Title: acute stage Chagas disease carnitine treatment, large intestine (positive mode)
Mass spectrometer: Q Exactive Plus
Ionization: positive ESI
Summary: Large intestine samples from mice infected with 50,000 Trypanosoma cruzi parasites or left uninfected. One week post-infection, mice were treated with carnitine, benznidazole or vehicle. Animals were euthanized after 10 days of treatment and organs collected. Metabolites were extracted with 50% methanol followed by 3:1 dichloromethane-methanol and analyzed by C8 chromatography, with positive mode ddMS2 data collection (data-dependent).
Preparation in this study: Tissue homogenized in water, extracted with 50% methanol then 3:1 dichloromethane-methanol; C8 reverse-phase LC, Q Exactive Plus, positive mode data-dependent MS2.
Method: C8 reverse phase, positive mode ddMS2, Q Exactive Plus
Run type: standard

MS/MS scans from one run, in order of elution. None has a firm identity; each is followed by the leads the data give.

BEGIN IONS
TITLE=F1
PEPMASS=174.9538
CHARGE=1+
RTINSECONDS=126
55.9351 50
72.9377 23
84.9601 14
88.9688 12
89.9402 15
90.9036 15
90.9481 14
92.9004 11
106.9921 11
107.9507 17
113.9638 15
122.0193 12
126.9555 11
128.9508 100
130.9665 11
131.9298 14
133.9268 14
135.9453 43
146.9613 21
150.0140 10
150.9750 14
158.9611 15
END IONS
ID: Likely inorganic or metal-containing ion. Estimated probability 0.80.

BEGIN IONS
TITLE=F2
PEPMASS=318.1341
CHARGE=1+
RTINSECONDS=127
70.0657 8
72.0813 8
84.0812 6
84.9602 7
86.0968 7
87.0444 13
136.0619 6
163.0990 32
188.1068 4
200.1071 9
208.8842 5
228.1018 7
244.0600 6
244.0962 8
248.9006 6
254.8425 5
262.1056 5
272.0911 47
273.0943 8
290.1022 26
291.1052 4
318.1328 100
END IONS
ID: Ion C17H20NO5+, likely [M+H]+ of C17H19NO5; structure open. Estimated probability 0.82.
Peaks: 318.1328 precursor; 290.1022 C15H16NO5+ (C2H4 lost); 244.0600 C13H10NO4+ (C4H10O lost); 228.1018 C14H14NO2+ (C3H6O3 lost); 200.1071 C13H14NO+ (C4H6O4 lost); 188.1068 C12H14NO+ (C5H6O4 lost); 163.0990 C10H13NO+•; 87.0444 C4H7O2+; 86.0968 C5H12N+; 84.0812 C5H10N+; 72.0813 C4H10N+; 70.0657 C4H8N+
Candidates for C17H19NO5 [M+H]+, with the chance of each: CCOC(=O)c1c(C)nc(C)c(C(=O)OCC)c1-c1ccco1, p=31%; not listed, p=69%

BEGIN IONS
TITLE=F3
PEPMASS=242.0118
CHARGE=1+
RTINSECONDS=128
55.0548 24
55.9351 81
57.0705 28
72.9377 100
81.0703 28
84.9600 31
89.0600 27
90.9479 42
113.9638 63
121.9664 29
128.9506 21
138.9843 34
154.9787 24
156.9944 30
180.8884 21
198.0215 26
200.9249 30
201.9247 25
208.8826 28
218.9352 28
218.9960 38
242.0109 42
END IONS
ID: Likely inorganic or metal-containing ion. Estimated probability 0.65.

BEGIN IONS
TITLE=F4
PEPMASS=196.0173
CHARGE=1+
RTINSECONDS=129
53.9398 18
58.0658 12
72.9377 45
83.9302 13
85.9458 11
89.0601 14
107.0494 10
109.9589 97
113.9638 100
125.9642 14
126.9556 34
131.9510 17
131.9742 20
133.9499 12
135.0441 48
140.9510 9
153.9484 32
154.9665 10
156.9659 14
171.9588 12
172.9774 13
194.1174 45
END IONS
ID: Likely inorganic or metal-containing ion. Estimated probability 0.80.

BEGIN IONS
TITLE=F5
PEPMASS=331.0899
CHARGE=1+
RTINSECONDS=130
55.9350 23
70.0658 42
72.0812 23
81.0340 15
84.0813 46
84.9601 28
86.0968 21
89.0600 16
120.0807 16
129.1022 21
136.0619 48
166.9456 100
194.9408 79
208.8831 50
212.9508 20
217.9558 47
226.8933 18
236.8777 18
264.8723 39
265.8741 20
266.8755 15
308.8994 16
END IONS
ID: By mass alone: 136.0619 C5H6N5+, 129.1022 C6H13N2O+, 120.0807 C8H10N+, 89.0600 C4H9O2+, 86.0968 C5H12N+, 84.0813 C5H10N+, 81.0340 C5H5O+, 72.0812 C4H10N+. Formula: undetermined. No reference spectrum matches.

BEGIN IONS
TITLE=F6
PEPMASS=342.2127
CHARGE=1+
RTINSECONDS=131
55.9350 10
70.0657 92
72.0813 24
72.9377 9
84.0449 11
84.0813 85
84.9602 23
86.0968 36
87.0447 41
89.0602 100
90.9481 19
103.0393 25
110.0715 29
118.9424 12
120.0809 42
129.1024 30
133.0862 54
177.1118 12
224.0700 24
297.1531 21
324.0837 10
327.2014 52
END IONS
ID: Ranked ion formulas (unconfirmed): C14H32NO8+ 0.80. Assuming C14H32NO8+: main product ions: 177.1118 C8H17O4+, 133.0862 C6H13O3+, 103.0393 C4H7O3+, 89.0602 C4H9O2+, 87.0447 C4H7O2+. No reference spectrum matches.

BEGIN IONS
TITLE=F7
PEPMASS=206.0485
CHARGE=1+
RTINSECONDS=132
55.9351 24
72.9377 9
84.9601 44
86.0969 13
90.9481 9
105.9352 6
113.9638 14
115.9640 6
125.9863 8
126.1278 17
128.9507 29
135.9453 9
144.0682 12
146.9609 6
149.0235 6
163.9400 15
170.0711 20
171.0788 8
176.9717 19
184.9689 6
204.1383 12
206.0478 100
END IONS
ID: Mass differences fit HCl to 170.0711. By mass alone: 170.0711 C10H8N3+, 86.0969 C5H12N+. Formula: undetermined. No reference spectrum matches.

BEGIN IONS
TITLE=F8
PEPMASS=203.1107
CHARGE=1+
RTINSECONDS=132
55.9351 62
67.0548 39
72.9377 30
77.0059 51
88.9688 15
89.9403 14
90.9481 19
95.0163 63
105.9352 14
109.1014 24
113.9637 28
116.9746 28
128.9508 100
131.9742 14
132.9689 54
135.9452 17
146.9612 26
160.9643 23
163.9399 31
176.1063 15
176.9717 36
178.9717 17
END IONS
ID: Composition C10H19O2S+; not identified further. This scan alone may not settle the call. Some main peaks are unassigned, so the spectrum may be mixed.

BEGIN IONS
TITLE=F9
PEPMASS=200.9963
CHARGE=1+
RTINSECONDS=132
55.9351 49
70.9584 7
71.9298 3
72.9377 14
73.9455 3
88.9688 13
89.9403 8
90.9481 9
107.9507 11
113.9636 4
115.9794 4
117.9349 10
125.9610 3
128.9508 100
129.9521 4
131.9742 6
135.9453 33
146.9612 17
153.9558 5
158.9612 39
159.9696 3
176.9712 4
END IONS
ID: Likely inorganic or metal-containing ion. Estimated probability 0.80.

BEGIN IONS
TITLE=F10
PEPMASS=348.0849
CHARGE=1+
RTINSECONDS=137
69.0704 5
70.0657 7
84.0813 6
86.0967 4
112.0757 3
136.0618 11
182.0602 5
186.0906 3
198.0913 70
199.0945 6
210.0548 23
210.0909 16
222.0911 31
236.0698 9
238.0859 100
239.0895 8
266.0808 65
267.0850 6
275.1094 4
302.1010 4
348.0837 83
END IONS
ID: Ion formula probably C18H15NNaO5+. Estimated probability 0.51.
Peaks: 348.0837 precursor; 266.0808 C16H12NO3+ (C2H3NaO2 lost); 238.0859 C15H12NO2+ (C3H3NaO3 lost); 222.0911 C15H12NO+ (C3H3NaO4 lost); 210.0909 C14H12NO+ (C4H3NaO4 lost); 210.0548 C13H8NO2+ (C5H7NaO3 lost); 198.0913 C13H12NO+ (C5H3NaO4 lost); 182.0602 C12H8NO+ (C6H7NaO4 lost); 70.0657 C4H8N+; 69.0704 C5H9+

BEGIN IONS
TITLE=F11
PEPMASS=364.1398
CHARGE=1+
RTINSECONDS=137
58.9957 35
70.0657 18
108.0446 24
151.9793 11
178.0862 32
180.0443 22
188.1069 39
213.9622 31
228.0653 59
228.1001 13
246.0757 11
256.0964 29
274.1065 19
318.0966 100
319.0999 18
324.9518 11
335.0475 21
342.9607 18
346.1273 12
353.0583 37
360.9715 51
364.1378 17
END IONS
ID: Ion formula probably C18H22NO7+.

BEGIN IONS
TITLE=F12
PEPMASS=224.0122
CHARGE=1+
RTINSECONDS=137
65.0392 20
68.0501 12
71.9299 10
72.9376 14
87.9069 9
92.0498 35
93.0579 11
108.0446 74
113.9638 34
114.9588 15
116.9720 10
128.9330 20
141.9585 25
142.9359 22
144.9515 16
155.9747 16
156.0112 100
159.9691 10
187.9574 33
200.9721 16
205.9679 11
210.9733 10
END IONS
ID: Likely inorganic or metal-containing ion. Estimated probability 0.65.

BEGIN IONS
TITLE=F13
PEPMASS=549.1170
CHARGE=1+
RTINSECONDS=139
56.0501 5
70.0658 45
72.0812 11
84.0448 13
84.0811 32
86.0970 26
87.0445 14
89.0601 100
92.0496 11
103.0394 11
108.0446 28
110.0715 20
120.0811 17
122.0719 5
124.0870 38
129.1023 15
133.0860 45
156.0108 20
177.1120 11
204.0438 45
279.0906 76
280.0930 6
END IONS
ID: By mass alone: 133.0860 C6H13O3+, 129.1023 C6H13N2O+, 124.0870 C6H10N3+, 120.0811 C8H10N+, 110.0715 C5H8N3+, 108.0446 C6H6NO+, 103.0394 C4H7O3+, 92.0496 C6H6N+, 89.0601 C4H9O2+, 87.0445 C4H7O2+, 86.0970 C5H12N+, 84.0811 C5H10N+, 84.0448 C4H6NO+, 72.0812 C4H10N+, 70.0658 C4H8N+, 56.0501 C3H6N+. Formula: undetermined. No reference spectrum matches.

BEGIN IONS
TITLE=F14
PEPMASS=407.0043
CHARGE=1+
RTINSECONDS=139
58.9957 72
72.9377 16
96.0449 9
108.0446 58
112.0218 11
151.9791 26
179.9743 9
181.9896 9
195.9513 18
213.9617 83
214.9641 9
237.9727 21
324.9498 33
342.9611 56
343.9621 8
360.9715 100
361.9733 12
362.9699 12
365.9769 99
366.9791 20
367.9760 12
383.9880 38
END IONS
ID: Likely inorganic or metal-containing ion. Estimated probability 0.80.

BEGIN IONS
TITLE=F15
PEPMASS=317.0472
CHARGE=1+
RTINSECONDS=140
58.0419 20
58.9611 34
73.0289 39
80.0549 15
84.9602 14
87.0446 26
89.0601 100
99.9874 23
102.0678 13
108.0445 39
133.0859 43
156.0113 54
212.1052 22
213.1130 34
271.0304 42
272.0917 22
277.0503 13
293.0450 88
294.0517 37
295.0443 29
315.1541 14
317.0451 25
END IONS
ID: By mass alone: 133.0859 C6H13O3+, 108.0445 C6H6NO+, 89.0601 C4H9O2+, 87.0446 C4H7O2+, 73.0289 C3H5O2+. Formula: undetermined. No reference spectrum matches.
